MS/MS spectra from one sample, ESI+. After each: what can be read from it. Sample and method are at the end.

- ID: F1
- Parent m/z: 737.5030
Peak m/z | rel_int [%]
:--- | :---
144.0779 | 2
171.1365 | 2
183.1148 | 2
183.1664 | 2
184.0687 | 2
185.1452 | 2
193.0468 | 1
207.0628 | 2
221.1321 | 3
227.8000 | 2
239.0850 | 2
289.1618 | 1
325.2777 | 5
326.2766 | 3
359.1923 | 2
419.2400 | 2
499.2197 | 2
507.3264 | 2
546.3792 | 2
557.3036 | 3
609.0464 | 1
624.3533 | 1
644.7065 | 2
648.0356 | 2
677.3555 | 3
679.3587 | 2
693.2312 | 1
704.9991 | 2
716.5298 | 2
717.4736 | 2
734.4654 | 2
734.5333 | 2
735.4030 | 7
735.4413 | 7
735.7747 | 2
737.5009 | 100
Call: Best ion formula, uncertain: C36H74NaO13+. This ion alone may not settle the call. Eluted at 6.6 min.

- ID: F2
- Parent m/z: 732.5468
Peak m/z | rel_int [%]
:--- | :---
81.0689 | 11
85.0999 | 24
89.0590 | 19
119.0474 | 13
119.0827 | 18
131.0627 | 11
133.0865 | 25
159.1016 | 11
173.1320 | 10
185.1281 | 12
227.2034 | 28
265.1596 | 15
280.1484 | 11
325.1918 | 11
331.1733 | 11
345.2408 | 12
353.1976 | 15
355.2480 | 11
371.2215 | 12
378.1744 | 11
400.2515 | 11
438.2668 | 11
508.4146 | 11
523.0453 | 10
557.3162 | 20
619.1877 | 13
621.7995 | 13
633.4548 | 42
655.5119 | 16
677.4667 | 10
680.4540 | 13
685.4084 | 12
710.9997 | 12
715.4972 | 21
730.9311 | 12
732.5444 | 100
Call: Best ion formula, uncertain: C36H78NO13+. Eluted at 6.6 min.

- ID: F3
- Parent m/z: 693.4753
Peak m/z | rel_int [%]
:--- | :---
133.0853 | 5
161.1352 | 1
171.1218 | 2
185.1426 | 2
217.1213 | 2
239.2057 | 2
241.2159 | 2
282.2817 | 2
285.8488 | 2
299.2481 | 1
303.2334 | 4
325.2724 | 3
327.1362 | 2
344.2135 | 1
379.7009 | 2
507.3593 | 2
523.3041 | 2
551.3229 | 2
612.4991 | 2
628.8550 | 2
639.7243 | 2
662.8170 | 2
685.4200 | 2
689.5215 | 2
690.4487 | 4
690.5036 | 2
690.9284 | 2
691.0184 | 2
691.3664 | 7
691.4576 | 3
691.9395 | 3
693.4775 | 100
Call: Best ion formula, uncertain: C36H69O12+. A better scan would help confirm this. Eluted at 6.6 min.

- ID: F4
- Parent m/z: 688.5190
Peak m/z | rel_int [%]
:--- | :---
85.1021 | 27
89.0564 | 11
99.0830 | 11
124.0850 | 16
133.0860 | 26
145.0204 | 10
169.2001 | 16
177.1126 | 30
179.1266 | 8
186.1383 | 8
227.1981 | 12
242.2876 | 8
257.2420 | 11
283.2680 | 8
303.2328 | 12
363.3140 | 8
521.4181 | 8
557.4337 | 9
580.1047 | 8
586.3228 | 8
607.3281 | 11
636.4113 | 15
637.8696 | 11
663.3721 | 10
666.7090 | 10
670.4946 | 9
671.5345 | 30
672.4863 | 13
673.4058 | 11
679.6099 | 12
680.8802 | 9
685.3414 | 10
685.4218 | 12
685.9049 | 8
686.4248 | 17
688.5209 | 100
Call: Best ion formula, uncertain: C34H74NO12+. Eluted at 6.6 min.

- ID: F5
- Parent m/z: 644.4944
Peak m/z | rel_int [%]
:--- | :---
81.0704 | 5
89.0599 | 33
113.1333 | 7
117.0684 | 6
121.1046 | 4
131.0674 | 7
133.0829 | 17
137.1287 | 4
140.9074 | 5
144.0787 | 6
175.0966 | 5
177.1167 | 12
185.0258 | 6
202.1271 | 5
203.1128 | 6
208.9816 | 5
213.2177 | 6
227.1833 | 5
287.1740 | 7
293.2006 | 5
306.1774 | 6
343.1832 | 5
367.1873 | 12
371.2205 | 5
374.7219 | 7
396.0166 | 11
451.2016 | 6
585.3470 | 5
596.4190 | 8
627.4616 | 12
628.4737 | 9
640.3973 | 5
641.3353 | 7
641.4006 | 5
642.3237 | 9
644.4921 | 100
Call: Tentatively CCCCCCCCCCCCOCCOCCOCCOCCOCCOCCOCCOCCOCCOCCO or a related isomer (C32H66O11, [M+NH4]+). Eluted at 6.6 min.

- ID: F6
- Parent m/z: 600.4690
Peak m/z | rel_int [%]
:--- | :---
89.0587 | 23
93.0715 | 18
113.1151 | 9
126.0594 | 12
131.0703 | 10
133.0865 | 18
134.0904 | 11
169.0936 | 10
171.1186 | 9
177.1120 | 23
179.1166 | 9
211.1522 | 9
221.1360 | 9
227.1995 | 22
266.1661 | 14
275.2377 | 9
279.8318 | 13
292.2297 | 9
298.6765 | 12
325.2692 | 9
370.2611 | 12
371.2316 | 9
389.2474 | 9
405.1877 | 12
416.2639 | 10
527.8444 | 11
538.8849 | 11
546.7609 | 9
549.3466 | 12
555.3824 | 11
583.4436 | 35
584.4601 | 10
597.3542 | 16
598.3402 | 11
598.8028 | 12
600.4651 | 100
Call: Tentatively Polidocanol, CCCCCCCCCCCCOCCOCCOCCOCCOCCOCCOCCOCCOCCO or a related isomer (C30H62O10, [M+NH4]+). Eluted at 6.6 min.

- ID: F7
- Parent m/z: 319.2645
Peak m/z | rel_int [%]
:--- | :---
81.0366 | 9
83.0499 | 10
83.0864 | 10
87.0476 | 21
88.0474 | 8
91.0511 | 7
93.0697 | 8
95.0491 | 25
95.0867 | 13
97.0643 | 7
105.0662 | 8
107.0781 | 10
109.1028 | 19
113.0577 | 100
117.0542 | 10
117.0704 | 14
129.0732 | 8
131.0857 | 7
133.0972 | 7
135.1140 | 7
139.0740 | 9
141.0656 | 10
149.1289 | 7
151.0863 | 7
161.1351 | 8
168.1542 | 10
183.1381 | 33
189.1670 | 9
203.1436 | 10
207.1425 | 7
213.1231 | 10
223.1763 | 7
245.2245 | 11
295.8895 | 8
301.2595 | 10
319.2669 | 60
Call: Small ions: 131.0857 C10H11+, 117.0704 C9H9+, 117.0542 C5H9O3+, 93.0697 C7H9+, 83.0499 C5H7O+. No formula scored well. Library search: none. Eluted at 6.6 min.

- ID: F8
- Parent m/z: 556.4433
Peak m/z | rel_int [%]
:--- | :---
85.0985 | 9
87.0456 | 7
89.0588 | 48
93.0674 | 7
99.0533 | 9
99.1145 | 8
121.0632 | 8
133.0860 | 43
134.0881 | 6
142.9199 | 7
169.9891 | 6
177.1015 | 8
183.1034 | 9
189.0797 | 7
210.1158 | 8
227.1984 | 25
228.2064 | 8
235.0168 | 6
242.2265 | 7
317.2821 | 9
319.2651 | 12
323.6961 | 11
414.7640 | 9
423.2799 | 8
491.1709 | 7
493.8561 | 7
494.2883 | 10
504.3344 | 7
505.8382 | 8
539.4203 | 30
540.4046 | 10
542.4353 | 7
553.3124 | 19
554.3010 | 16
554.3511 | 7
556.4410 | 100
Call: Likely formula C28H58O9 ([M+NH4]+, ion C28H62NO9+). Eluted at 6.6 min.

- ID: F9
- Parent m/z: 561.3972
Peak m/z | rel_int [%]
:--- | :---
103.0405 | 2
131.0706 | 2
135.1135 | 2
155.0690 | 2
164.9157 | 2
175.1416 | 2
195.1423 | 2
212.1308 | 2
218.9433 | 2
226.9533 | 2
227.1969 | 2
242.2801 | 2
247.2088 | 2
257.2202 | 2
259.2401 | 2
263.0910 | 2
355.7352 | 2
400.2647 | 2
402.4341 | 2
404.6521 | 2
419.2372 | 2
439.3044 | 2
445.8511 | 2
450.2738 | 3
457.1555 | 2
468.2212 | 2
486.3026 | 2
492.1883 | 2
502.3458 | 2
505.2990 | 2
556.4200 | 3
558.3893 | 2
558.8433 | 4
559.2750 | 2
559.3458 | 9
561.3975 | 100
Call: Best ion formula, uncertain: C28H58NaO9+. A better scan would help confirm this. Eluted at 6.6 min.

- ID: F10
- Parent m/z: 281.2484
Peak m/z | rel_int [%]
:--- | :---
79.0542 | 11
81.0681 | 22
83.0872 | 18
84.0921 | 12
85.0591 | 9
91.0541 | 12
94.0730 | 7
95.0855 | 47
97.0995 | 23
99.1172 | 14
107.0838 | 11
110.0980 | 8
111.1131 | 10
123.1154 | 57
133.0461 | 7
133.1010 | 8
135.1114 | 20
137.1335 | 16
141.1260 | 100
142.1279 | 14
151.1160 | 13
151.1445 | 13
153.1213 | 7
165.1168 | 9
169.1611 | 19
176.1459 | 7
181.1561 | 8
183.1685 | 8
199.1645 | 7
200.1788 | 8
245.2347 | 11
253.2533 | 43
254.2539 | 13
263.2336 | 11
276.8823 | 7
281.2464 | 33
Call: The ion is C18H33O2+. A better scan would help confirm this. Eluted at 6.7 min.

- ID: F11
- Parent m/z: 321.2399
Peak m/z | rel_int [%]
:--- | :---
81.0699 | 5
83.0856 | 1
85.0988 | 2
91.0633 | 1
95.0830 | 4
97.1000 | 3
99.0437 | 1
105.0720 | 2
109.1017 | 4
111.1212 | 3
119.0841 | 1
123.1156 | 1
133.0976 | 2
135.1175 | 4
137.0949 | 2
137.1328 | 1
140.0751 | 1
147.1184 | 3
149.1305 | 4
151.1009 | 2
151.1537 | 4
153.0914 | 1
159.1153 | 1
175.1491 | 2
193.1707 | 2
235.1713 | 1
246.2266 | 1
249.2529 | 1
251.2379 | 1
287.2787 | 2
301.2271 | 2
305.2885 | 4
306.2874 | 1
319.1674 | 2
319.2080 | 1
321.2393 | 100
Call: Best ion formula, uncertain: C18H34NaO3+. Eluted at 6.7 min.

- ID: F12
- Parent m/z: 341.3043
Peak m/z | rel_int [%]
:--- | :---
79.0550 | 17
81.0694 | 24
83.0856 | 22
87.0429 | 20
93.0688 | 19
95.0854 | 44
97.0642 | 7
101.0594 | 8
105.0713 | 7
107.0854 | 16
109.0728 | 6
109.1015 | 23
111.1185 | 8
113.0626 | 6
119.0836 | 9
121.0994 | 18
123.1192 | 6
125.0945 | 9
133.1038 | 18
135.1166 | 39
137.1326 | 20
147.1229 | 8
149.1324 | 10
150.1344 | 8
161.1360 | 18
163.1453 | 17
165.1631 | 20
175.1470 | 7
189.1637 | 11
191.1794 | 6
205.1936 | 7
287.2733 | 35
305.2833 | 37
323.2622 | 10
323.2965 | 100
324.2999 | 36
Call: The ion is C21H41O3+. A better scan would help confirm this. Confidence 0.97. Eluted at 6.7 min.
Fragment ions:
305.2833 = C21H37O+
287.2733 = C21H35+
175.1470 = C13H19+
165.1631 = C12H21+
149.1324 = C11H17+
137.1326 = C10H17+
135.1166 = C10H15+
109.1015 = C8H13+
107.0854 = C8H11+
101.0594 = C5H9O2+
97.0642 = C6H9O+
95.0854 = C7H11+
93.0688 = C7H9+
87.0429 = C4H7O2+
83.0856 = C6H11+
81.0694 = C6H9+
79.0550 = C6H7+

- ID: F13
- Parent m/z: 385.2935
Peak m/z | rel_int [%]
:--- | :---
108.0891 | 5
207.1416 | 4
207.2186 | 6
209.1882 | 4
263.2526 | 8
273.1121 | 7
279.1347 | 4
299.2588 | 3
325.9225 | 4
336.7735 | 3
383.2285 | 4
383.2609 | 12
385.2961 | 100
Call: Best ion formula, uncertain: C22H41O5+. A better scan would help confirm this. Eluted at 6.7 min.

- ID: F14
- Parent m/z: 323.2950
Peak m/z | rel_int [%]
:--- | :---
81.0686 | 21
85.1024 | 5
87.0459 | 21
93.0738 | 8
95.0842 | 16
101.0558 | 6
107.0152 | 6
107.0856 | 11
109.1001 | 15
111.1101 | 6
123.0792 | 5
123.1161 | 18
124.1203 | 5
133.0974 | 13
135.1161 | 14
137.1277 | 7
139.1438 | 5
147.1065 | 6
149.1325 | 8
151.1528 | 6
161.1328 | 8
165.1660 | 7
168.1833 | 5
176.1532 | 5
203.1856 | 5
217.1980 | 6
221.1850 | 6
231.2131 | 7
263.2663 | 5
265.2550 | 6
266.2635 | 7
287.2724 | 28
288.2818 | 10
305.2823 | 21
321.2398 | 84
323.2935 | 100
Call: The ion is C21H39O2+. A better scan would help confirm this. Eluted at 6.7 min.

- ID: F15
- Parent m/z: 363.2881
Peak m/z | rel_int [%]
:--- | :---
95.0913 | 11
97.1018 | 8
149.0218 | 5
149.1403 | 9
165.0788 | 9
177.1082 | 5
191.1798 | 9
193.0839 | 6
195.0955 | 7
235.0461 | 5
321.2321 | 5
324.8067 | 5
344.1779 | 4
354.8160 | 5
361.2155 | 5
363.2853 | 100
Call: Best ion formula, uncertain: C21H40NaO3+. This ion alone may not settle the call. Eluted at 6.7 min.

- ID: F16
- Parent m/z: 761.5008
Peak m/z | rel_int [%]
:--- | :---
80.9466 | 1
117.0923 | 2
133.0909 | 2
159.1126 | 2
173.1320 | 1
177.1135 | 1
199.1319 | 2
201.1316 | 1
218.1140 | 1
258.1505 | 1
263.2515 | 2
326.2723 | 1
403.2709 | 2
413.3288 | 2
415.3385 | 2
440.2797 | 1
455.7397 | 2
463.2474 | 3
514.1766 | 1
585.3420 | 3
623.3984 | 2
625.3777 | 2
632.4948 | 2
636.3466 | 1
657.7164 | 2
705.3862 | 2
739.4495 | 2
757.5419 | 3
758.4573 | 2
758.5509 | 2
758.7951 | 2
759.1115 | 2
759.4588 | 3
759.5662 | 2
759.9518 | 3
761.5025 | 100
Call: Best ion formula, uncertain: C40H73O13+. A better scan would help confirm this. Eluted at 6.7 min.

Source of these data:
Sample origin: Homo sapiens
Acquired on: maXis
Study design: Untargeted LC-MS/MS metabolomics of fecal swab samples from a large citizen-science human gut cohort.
Clinical group: unhealthy (not otherwise specified)
Extract: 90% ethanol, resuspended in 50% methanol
Material: feces
Study: AmericanGut3K dataset
